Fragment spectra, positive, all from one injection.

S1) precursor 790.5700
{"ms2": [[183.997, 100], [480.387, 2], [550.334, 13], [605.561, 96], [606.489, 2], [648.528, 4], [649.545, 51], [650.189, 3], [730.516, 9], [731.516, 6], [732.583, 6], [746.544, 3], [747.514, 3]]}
Best ion formula, uncertain: C46H81NO7P+. RT = 53.8 min

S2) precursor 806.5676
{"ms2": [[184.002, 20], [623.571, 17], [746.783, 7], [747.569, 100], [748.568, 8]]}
Likely formula C46H80NO8P ([M+H]+, ion C46H81NO8P+). Likely class: Glycerophospholipids. Confidence 0.85. RT = 53.8 min

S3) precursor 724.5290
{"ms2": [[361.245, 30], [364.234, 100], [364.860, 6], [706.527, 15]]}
Composition C41H75NO7P+; not identified further. A better scan would help confirm this. RT = 53.9 min

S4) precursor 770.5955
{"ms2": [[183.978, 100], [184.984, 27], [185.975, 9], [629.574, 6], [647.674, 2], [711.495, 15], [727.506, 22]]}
Best ion formula, uncertain: C44H83NO7P+. What was isolated is the M+2 isotope of that ion. RT = 54.4 min

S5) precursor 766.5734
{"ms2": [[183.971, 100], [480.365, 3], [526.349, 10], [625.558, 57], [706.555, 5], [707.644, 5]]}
Losses from the precursor: C2H8NO4P to 625.558. Best ion formula, uncertain: C44H81NO7P+. A better scan would help confirm this. Much of the strong signal is not assigned to this ion. RT = 54.5 min

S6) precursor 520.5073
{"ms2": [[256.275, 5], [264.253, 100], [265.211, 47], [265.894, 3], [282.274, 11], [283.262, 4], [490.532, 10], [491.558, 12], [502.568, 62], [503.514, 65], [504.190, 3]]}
Composition C34H66NO2+; not identified further. A better scan would help confirm this. Much of the strong signal is not assigned to this ion. RT = 54.5 min

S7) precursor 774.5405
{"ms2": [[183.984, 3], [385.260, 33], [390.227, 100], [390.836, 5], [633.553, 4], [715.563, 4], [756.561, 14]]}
Composition C45H77NO7P+; not identified further. A better scan would help confirm this. RT = 54.5 min

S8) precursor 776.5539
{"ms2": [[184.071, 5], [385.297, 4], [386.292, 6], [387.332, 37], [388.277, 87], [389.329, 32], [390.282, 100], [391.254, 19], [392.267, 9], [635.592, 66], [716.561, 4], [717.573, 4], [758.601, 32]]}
Best ion formula, uncertain: C45H79NO7P+. A better scan would help confirm this. RT = 54.7 min

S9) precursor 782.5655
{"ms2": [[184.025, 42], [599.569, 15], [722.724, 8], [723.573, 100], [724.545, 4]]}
Best ion formula, uncertain: C42H82NNaO8P+. A better scan would help confirm this. RT = 54.8 min

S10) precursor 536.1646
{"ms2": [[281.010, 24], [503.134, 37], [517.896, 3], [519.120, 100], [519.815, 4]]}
Likely siloxane background ion. A better scan would help confirm this. Confidence 0.93. RT = 54.8 min

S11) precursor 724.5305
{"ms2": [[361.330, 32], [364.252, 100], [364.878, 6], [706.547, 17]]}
Composition C41H75NO7P+; not identified further. Likely class: Glycerophospholipids. A better scan would help confirm this. Confidence 0.95. RT = 55.0 min

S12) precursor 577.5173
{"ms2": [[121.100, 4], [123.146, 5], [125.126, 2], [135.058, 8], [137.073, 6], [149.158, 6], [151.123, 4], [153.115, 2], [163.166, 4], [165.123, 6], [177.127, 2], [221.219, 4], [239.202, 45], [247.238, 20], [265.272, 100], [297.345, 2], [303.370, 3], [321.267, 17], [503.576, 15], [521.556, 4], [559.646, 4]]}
Composition C37H69O4+; not identified further. A better scan would help confirm this. RT = 55.2 min

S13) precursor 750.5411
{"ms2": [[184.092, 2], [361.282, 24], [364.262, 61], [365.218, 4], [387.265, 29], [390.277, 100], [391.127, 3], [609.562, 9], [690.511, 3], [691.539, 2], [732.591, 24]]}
Best ion formula, uncertain: C43H77NO7P+. Likely class: Glycerophospholipids. Confidence 0.79. RT = 55.3 min

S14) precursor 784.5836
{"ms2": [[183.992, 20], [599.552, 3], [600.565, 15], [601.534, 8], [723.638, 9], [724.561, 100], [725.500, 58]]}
Losses from the precursor: C2H4O2 to 724.561. Tentatively the lipid PC 34:0 (C42H84NO8P, [M+Na]+). Another ion of the same compound would help confirm this. Confidence 0.62. RT = 55.5 min

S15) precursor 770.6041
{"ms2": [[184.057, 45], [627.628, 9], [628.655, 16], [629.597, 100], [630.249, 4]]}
Best ion formula, uncertain: C44H85NO7P+. Likely class: Glycerophospholipids. A better scan would help confirm this. Confidence 0.70. RT = 55.6 min

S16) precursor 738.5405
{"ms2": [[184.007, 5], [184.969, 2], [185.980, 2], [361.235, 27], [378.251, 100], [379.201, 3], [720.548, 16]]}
Best ion formula, uncertain: C42H77NO7P+. A better scan would help confirm this. RT = 55.9 min

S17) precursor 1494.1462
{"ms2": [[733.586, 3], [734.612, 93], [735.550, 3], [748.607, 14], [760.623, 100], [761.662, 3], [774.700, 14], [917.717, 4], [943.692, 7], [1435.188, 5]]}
Best ion formula, uncertain: C80H164N2NaO16P2+. Another ion of the same compound would help confirm this. Much of the strong signal is not assigned to this ion. RT = 56.2 min

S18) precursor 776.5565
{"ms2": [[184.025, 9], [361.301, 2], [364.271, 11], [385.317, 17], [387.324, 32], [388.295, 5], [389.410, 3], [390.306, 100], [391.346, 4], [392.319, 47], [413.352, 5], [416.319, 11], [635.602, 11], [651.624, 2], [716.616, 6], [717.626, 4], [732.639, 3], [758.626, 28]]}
Composition C45H79NO7P+; not identified further. Likely class: Glycerophospholipids. A better scan would help confirm this. Confidence 0.92. RT = 56.2 min

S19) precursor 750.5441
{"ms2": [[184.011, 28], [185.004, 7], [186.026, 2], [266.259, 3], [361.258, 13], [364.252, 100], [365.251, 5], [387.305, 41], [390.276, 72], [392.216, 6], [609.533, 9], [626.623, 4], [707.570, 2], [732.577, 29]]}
Fragment formulas: 390.276 C20H41NO4P+, 387.305 C29H39+. Probably PE O-38:6, C43H76NO7P, as [M+H]+. Confidence 0.79. RT = 56.3 min

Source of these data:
Source: Mus musculus
Instrument: LTQ Orbitrap Velos Pro
Preparation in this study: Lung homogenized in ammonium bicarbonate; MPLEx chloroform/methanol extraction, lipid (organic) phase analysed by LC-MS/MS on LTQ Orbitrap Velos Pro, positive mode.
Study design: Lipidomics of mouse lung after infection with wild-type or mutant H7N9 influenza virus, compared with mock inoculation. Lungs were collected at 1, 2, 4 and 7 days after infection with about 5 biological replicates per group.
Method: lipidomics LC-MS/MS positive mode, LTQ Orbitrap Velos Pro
Time: 4 days
Material: lung
Study: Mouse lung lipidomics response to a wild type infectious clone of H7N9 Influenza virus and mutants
Keywords: omics, lipidomics, H7N9
